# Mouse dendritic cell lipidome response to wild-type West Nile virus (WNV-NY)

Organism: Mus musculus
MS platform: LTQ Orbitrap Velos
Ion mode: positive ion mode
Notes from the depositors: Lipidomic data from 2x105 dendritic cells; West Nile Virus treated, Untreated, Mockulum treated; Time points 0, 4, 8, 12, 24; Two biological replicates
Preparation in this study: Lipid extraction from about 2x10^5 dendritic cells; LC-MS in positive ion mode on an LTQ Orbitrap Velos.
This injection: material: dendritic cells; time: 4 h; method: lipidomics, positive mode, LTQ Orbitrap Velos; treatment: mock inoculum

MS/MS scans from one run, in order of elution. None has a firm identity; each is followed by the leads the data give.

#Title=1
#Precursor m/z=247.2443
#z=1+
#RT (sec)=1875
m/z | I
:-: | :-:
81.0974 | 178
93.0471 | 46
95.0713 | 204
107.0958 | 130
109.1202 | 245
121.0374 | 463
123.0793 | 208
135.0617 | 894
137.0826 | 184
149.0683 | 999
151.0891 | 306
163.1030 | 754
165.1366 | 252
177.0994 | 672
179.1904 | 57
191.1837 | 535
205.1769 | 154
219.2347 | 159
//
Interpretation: The ion is C18H31+. This scan alone may not settle the call. Some main peaks are unassigned, so the spectrum may be mixed.

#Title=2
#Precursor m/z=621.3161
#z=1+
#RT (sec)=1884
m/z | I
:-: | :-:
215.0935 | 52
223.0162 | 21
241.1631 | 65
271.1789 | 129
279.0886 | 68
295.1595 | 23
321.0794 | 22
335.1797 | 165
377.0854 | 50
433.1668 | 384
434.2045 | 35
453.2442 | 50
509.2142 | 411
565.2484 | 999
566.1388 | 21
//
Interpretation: The ion is C33H51O7P2+. This scan alone may not settle the call.

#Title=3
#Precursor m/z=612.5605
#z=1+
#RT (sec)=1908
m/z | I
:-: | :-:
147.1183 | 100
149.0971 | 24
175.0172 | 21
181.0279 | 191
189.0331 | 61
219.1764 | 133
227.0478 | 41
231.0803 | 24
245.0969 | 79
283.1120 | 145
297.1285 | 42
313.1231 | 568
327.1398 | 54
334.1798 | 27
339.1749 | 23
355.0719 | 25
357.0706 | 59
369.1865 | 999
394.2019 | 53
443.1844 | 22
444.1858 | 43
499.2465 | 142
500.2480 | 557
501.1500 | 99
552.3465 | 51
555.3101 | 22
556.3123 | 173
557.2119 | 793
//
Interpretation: Ion formula probably C37H74NO5+. This scan alone may not settle the call. Some main peaks are unassigned, so the spectrum may be mixed.

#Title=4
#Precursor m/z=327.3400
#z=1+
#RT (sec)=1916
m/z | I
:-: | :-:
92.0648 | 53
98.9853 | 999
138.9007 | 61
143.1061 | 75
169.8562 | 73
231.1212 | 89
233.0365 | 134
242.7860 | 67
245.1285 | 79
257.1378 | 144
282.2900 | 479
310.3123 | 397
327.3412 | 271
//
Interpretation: Ion formula probably C20H43N2O+. This scan alone may not settle the call.

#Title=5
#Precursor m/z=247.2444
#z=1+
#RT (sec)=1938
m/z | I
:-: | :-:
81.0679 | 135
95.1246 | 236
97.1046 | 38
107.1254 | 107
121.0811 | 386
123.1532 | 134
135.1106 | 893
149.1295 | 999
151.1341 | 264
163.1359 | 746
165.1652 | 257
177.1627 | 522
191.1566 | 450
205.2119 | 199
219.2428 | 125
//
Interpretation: The ion is C18H31+. This scan alone may not settle the call. Some main peaks are unassigned, so the spectrum may be mixed.

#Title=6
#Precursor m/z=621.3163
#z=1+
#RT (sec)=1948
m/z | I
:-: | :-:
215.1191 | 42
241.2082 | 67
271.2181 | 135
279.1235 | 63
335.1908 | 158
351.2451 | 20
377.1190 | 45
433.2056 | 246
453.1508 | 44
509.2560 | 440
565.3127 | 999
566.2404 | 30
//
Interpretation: The ion is C33H51O7P2+. This scan alone may not settle the call.

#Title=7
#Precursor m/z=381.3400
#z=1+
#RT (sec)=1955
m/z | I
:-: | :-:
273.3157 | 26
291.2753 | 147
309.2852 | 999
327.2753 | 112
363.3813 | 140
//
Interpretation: The ion is C24H45O3+. This scan alone may not settle the call. Some main peaks are unassigned, so the spectrum may be mixed.

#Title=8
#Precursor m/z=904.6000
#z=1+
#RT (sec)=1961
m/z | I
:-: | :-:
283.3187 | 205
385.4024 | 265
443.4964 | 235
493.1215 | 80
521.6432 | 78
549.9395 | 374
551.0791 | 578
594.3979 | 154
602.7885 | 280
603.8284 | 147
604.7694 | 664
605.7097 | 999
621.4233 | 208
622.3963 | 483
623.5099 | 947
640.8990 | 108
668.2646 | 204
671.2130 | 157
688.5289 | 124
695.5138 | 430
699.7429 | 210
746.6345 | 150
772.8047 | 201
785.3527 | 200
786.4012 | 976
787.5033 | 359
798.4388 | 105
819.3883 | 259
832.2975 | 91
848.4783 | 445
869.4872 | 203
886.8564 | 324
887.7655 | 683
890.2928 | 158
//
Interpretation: Ion formula probably C47H87NO13P+.

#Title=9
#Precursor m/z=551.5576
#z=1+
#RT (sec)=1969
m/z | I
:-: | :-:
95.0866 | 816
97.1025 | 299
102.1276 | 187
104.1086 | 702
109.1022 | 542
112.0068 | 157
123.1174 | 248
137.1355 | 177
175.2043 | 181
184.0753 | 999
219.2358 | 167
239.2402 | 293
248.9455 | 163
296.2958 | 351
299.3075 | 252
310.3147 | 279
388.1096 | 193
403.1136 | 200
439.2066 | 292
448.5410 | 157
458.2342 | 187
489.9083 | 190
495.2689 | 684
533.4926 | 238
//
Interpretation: By mass alone: 109.1022 C8H13+, 104.1086 C5H14NO+, 97.1025 C7H13+, 95.0866 C7H11+.

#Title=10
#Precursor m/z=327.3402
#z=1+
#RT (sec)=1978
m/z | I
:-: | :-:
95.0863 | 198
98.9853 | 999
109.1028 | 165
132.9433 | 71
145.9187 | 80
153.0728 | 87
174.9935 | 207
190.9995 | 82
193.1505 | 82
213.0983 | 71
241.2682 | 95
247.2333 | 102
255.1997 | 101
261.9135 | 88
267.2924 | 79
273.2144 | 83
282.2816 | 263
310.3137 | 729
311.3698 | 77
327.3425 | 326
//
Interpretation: C20H43N2O+; most likely C20H42N2O as [M+H]+. No structure assigned.

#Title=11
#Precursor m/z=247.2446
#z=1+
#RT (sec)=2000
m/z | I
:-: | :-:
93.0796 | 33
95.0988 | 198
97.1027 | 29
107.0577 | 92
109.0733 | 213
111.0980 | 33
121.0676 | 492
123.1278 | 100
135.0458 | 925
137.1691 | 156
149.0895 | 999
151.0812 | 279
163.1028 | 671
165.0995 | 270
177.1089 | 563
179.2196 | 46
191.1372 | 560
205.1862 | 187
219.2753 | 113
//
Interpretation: The ion is C18H31+. This scan alone may not settle the call. Some main peaks are unassigned, so the spectrum may be mixed.

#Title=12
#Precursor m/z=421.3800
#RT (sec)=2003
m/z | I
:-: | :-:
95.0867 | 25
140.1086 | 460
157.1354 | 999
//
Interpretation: Ion formula probably C26H49N2O2+. (p = 0.69)

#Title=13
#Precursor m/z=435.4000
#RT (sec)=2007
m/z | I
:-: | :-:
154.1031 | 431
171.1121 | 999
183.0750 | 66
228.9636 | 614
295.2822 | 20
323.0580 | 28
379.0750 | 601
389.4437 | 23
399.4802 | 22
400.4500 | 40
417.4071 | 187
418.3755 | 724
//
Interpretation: The ion is C27H51N2O2+. This scan alone may not settle the call. Some main peaks are unassigned, so the spectrum may be mixed.

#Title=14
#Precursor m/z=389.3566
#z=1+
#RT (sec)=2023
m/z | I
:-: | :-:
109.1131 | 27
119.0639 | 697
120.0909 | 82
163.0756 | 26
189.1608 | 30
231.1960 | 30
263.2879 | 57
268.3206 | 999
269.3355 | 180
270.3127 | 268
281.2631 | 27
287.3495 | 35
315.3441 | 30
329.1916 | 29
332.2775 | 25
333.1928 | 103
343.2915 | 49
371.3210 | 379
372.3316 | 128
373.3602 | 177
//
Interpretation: The ion is C25H45N2O+. This scan alone may not settle the call.

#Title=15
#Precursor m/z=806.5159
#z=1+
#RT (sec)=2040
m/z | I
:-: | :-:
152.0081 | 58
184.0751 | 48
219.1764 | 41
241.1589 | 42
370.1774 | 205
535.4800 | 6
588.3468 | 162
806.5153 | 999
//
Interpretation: Tentatively CC(C)Cc1cc(Cn2c(=O)n(Cc3cc(CC(C)C)c(O)c(C(C)(C)C)c3)c(=O)n(Cc3cc(CC(C)C)c(O)c(C(C)(C)C)c3)c2=O)cc(C(C)(C)C)c1O or a related isomer (C48H69N3O6, [M+Na]+). (p = 0.51).
Chance of each structure for C48H69N3O6 [M+Na]+: Irganox 3114, CC(C)(C)c1cc(Cn2c(=O)n(Cc3cc(C(C)(C)C)c(O)c(C(C)(C)C)c3)c(=O)n(Cc3cc(C(C)(C)C)c(O)c(C(C)(C)C)c3)c2=O)cc(C(C)(C)C)c1O: 0.30 | CC(C)Cc1cc(Cn2c(=O)n(Cc3cc(CC(C)C)c(O)c(C(C)(C)C)c3)c(=O)n(Cc3cc(CC(C)C)c(O)c(C(C)(C)C)c3)c2=O)cc(C(C)(C)C)c1O: 0.03 | not listed: 0.67

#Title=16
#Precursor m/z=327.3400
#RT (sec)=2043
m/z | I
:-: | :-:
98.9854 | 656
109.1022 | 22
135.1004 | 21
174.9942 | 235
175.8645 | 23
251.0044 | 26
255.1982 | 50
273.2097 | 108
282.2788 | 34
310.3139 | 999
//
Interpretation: C20H43N2O+; most likely C20H42N2O as [M+H]+. No structure assigned.
